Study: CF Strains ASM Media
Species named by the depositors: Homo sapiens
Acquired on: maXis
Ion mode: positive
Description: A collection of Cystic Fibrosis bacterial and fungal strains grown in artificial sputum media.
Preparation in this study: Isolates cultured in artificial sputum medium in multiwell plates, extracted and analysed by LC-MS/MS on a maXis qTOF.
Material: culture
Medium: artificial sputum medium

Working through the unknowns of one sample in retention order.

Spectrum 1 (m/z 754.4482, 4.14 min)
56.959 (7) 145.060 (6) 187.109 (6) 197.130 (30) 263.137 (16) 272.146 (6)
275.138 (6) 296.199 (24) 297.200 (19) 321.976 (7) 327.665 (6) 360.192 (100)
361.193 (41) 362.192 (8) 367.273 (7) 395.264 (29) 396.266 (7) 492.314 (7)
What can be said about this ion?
C39H60N7O8+; most likely C39H59N7O8 as [M+H]+. No structure assigned. Class: Polypeptides.
Fragment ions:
  145.060 C5H9N2O3+
  197.130 C10H17N2O2+
  275.138 C15H19N2O3+
Chance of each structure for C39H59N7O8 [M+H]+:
  19% CC(C)C(N)C(=O)N1CCCC1C(=O)NC(C(=O)NC(C(=O)N1CCCC1C(=O)N1CCCC1C(=O)NC(Cc1ccccc1)C(=O)O)C(C)C)C(C)C (in silico)
  3% CC(C)C(NC(=O)C1CCCN1)C(=O)NC(C(=O)NC(C(=O)N1CCCC1C(=O)N1CCCC1C(=O)NC(Cc1ccccc1)C(=O)O)C(C)C)C(C)C (in silico)
  78% not listed

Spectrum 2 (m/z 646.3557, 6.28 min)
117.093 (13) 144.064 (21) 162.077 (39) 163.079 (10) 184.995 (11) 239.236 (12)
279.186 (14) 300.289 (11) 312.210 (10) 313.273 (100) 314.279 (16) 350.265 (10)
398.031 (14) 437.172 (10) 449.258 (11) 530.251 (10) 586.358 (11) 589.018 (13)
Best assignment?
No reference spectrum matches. No formula scored well.

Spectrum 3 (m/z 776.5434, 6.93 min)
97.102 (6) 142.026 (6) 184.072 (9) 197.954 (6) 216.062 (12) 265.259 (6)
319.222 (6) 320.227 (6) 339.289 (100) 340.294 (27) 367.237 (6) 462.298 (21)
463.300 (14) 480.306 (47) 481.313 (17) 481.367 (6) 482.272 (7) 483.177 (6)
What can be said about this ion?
Ion formula probably C41H79NO10P+. Class: Glycerophospholipids.
Fragment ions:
  97.102 C7H13+
  216.062 C5H15NO6P+
  339.289 C21H39O3+
  367.237 C21H36O3P+
  462.298 C23H45NO6P+
  480.306 C23H47NO7P+
  481.313 C27H45O7+
  481.367 C25H54O6P+
